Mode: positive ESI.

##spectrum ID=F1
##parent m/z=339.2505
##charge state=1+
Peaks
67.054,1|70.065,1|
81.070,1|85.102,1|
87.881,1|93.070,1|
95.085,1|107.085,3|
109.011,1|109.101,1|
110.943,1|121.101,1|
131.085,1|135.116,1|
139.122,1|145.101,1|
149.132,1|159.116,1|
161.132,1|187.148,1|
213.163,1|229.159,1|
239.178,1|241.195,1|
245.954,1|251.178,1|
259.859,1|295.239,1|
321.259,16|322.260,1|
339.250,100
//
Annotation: Ion formula probably C18H36NaO4+. This spectrum alone may not be enough to confirm it. tR 5.1 min.

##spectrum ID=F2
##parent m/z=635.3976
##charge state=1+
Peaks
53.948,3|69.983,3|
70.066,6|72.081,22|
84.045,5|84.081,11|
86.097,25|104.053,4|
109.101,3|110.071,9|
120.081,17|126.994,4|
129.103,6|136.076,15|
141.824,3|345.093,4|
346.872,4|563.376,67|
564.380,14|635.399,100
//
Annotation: By mass alone: 136.076 C8H10NO+, 129.103 C6H13N2O+, 120.081 C8H10N+, 110.071 C5H8N3+, 86.097 C5H12N+, 84.081 C5H10N+, 84.045 C4H6NO+, 72.081 C4H10N+, 70.066 C4H8N+. Formula: undetermined. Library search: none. tR 5.2 min.

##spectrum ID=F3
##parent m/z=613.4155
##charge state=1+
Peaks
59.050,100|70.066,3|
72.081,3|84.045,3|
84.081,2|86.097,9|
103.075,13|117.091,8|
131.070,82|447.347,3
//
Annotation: Ion formula probably C30H61O12+. Another ion of the same compound would help confirm this. Confidence 0.75. tR 5.2 min.
Peak formulas, by exact mass: m/z 59.050 C3H7O+ | m/z 103.075 C5H11O2+ | m/z 117.091 C6H13O2+ | m/z 131.070 C6H11O3+

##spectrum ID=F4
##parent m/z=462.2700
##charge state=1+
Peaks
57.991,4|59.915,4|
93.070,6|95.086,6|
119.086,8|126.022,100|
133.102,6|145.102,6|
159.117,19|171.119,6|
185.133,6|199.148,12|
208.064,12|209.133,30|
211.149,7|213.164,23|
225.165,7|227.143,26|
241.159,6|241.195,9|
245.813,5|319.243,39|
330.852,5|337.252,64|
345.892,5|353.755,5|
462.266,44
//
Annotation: Ion formula probably C26H40NO4S+. Confidence 0.64. tR 5.2 min.
Peak formulas, by exact mass: m/z 93.070 C7H9+ | m/z 95.086 C7H11+ | m/z 119.086 C9H11+ | m/z 126.022 C2H8NO3S+ | m/z 133.102 C10H13+ | m/z 145.102 C11H13+ | m/z 159.117 C12H15+ | m/z 185.133 C14H17+ | m/z 199.148 C15H19+ | m/z 208.064 C7H14NO4S+ | m/z 209.133 C16H17+ | m/z 211.149 C16H19+ | m/z 213.164 C16H21+ | m/z 225.165 C17H21+ | m/z 227.143 C16H19O+ | m/z 241.159 C17H21O+ | m/z 241.195 C18H25+ | m/z 319.243 C24H31+ | m/z 337.252 C24H33O+ | m/z 462.266 C26H40NO4S+ (precursor)

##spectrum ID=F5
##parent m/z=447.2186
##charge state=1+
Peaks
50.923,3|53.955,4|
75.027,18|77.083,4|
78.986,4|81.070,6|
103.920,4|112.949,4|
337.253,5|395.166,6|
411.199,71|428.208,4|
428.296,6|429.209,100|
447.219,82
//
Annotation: Losses from the precursor: H2O to 429.209, 2 H2O to 411.199. By mass alone: 81.070 C6H9+. Formula candidates: C25H35O5S+ (score 0.13, explains 59%). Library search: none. tR 5.1 min.

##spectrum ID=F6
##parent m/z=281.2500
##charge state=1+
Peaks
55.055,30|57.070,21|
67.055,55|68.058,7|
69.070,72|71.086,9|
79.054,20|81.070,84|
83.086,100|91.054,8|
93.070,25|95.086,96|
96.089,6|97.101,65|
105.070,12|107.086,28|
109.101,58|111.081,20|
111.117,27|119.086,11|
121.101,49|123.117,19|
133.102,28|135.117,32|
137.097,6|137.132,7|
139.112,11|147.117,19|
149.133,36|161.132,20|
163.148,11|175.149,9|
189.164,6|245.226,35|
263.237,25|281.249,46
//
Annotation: By mass alone: 149.133 C11H17+, 81.070 C6H9+, 79.054 C6H7+, 71.086 C5H11+, 69.070 C5H9+, 67.055 C5H7+, 57.070 C4H9+, 55.055 C4H7+. Formula: undetermined. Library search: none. tR 5.1 min.

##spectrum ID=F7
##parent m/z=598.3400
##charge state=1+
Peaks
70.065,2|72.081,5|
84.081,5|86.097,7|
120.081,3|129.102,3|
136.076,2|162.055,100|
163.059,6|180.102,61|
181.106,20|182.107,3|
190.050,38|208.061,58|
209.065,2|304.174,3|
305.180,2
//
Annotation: By mass alone: 86.097 C5H12N+, 84.081 C5H10N+. Formula: undetermined. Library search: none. tR 5.2 min.

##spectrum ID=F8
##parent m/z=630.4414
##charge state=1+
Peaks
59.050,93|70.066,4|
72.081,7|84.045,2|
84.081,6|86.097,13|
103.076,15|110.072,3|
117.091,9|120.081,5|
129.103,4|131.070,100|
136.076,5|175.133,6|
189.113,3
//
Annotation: Ion formula probably C30H64NO12+. Confidence 0.57. tR 5.2 min.
Peak formulas, by exact mass: m/z 59.050 C3H7O+ | m/z 103.076 C5H11O2+ | m/z 117.091 C6H13O2+ | m/z 131.070 C6H11O3+ | m/z 175.133 C9H19O3+
Possible structures for C30H60O12 [M+NH4]+ (probability): CC(O)COC(C)COC(C)COC(C)COC(C)COC(C)COC(C)COC(C)COC(C)COC(C)C(=O)O (in silico), p=7% | CC(O)COC(C)COC(C)COC(C)COC(C)COC(C)COC(C)COC(C)COC(C)COCCC(=O)O, p=4% | something else, p=89%

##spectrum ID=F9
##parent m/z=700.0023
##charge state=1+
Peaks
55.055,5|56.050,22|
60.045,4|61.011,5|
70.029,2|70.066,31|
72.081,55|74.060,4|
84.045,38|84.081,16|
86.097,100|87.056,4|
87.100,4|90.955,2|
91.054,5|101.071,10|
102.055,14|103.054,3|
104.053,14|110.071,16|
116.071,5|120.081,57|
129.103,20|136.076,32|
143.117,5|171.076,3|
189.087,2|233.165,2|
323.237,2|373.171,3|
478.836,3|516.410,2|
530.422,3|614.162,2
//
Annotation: By mass alone: 136.076 C8H10NO+, 129.103 C6H13N2O+, 120.081 C8H10N+, 110.071 C5H8N3+, 102.055 C4H8NO2+, 101.071 C4H9N2O+, 86.097 C5H12N+, 84.081 C5H10N+, 84.045 C4H6NO+, 72.081 C4H10N+, 70.066 C4H8N+, 56.050 C3H6N+. Formula: undetermined. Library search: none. tR 5.2 min.

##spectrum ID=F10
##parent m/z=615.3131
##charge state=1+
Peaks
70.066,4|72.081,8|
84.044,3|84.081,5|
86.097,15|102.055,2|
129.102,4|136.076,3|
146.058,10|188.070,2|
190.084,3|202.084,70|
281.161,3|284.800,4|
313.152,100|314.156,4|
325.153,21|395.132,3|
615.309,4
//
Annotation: Tentatively Urobilinogen, CCC1=C(C)C(Cc2[nH]c(Cc3[nH]c(CC4NC(=O)C(C)=C4CC)c(C)c3CCC(=O)O)c(CCC(=O)O)c2C)NC1=O (C33H44N4O6, [M+Na]+). A better scan would help confirm this. Confidence 0.55. tR 5.0 min.
Peak formulas, by exact mass: m/z 70.066 C4H8N+ | m/z 72.081 C4H10N+ | m/z 84.081 C5H10N+ | m/z 86.097 C5H12N+ | m/z 146.058 C7H9NNaO+ | m/z 202.084 C10H13NNaO2+ | m/z 325.153 C17H22N2NaO3+ | m/z 615.309 C33H44N4NaO6+ (precursor)
Possible structures for C33H44N4O6 [M+Na]+ (probability): Urobilinogen, CCC1=C(C)C(Cc2[nH]c(Cc3[nH]c(CC4NC(=O)C(C)=C4CC)c(C)c3CCC(=O)O)c(CCC(=O)O)c2C)NC1=O, p=55% | CCC1=C(C)C(Cc2[nH]c(Cc3[nH]c(CC4NC(=O)C(CC)=C4C)c(C)c3CCC(=O)O)c(CCC(=O)O)c2C)NC1=O, p=6% | something else, p=39%

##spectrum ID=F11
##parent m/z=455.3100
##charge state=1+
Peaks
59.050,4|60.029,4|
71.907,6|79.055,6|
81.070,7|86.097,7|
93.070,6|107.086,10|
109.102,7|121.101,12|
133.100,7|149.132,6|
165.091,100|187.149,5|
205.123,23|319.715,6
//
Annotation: Ion formula probably C22H44N2NaO6+. Another ion of the same compound would help confirm this. Confidence 0.55. tR 5.3 min.
Peak formulas, by exact mass: m/z 59.050 C3H7O+ | m/z 79.055 C6H7+ | m/z 81.070 C6H9+ | m/z 86.097 C5H12N+ | m/z 93.070 C7H9+ | m/z 107.086 C8H11+ | m/z 109.102 C8H13+ | m/z 121.101 C9H13+ | m/z 133.100 C10H13+ | m/z 149.132 C11H17+ | m/z 165.091 C10H13O2+ | m/z 187.149 C14H19+ | m/z 205.123 C13H17O2+

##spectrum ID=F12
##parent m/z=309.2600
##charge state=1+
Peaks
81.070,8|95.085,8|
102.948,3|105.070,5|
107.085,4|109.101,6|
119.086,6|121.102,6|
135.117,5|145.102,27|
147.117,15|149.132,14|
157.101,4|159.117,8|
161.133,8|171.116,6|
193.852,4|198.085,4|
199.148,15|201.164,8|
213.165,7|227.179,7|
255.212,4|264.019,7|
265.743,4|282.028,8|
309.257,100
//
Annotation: Ion formula probably C23H33+. Confidence 0.71. tR 5.2 min.
Peak formulas, by exact mass: m/z 81.070 C6H9+ | m/z 95.085 C7H11+ | m/z 105.070 C8H9+ | m/z 107.085 C8H11+ | m/z 109.101 C8H13+ | m/z 119.086 C9H11+ | m/z 121.102 C9H13+ | m/z 135.117 C10H15+ | m/z 145.102 C11H13+ | m/z 147.117 C11H15+ | m/z 149.132 C11H17+ | m/z 157.101 C12H13+ | m/z 159.117 C12H15+ | m/z 161.133 C12H17+ | m/z 171.116 C13H15+ | m/z 199.148 C15H19+ | m/z 201.164 C15H21+ | m/z 213.165 C16H21+ (C7H12 lost) | m/z 227.179 C17H23+ (C6H10 lost) | m/z 255.212 C19H27+ (C4H6 lost) | m/z 309.257 C23H33+ (precursor)

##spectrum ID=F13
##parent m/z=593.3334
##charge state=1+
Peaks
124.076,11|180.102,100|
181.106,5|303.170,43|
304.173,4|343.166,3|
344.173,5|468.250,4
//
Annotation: Tentatively Urobilinogen, CCC1=C(C)C(Cc2[nH]c(Cc3[nH]c(CC4NC(=O)C(C)=C4CC)c(C)c3CCC(=O)O)c(CCC(=O)O)c2C)NC1=O (C33H44N4O6, [M+H]+). Likely class: Tetrapyrroles and derivatives. Confidence 0.70. tR 5.0 min.
Peak formulas, by exact mass: m/z 124.076 C7H10NO+ | m/z 180.102 C10H14NO2+ | m/z 303.170 C17H23N2O3+
Possible structures for C33H44N4O6 [M+H]+ (probability): Urobilinogen, CCC1=C(C)C(Cc2[nH]c(Cc3[nH]c(CC4NC(=O)C(C)=C4CC)c(C)c3CCC(=O)O)c(CCC(=O)O)c2C)NC1=O, p=70% | CCC1=C(C)C(Cc2[nH]c(Cc3[nH]c(CC4NC(=O)C(CC)=C4C)c(C)c3CCC(=O)O)c(CCC(=O)O)c2C)NC1=O, p=6% | something else, p=24%

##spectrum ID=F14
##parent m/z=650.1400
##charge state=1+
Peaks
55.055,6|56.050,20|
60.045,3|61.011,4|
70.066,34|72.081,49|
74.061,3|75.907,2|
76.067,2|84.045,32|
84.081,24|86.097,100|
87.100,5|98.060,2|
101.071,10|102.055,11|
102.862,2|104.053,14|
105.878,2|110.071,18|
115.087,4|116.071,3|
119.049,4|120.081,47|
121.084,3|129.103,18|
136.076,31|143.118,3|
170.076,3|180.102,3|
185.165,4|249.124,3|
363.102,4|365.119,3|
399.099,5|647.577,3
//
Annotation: By mass alone: 136.076 C8H10NO+, 129.103 C6H13N2O+, 120.081 C8H10N+, 110.071 C5H8N3+, 102.055 C4H8NO2+, 101.071 C4H9N2O+, 86.097 C5H12N+, 84.081 C5H10N+, 84.045 C4H6NO+, 72.081 C4H10N+, 70.066 C4H8N+, 56.050 C3H6N+, 55.055 C4H7+. Formula: undetermined. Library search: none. tR 5.1 min.

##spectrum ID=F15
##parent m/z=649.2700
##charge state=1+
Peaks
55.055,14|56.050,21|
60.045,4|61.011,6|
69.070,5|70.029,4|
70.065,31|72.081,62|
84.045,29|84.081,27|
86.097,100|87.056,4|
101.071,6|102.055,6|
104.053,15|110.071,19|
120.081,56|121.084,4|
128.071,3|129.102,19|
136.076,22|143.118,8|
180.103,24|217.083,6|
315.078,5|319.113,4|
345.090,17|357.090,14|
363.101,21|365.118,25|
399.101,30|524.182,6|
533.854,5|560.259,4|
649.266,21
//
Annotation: By mass alone: 143.118 C7H15N2O+, 136.076 C8H10NO+, 129.102 C6H13N2O+, 120.081 C8H10N+, 110.071 C5H8N3+, 102.055 C4H8NO2+, 101.071 C4H9N2O+, 86.097 C5H12N+, 84.081 C5H10N+, 84.045 C4H6NO+, 72.081 C4H10N+, 70.065 C4H8N+, 69.070 C5H9+, 56.050 C3H6N+, 55.055 C4H7+. Formula: undetermined. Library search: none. tR 5.1 min.

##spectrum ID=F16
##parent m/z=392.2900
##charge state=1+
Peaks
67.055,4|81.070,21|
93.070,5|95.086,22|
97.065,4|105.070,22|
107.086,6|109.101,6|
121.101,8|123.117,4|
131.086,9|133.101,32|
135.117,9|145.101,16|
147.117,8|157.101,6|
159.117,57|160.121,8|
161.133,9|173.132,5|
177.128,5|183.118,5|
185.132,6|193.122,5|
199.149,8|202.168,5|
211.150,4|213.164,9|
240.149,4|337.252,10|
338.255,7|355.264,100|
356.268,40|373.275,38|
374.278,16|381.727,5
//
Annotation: By mass alone: 173.132 C13H17+, 161.133 C12H17+, 159.117 C12H15+, 157.101 C12H13+, 147.117 C11H15+, 145.101 C11H13+, 135.117 C10H15+, 133.101 C10H13+, 131.086 C10H11+, 121.101 C9H13+, 109.101 C8H13+, 107.086 C8H11+, 105.070 C8H9+, 95.086 C7H11+, 81.070 C6H9+. Formula: undetermined. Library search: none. tR 5.2 min.

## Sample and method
Source: Mus musculus
Acquired on: Q Exactive
Preparation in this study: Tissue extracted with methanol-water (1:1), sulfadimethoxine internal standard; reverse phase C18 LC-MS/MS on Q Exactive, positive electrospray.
Extract: methanol-water (1:1)
Material: caecum
Method: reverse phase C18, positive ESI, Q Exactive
Dataset: ABX 3D Mouse Plates 1-16
Tags: 3DMouse
Accession: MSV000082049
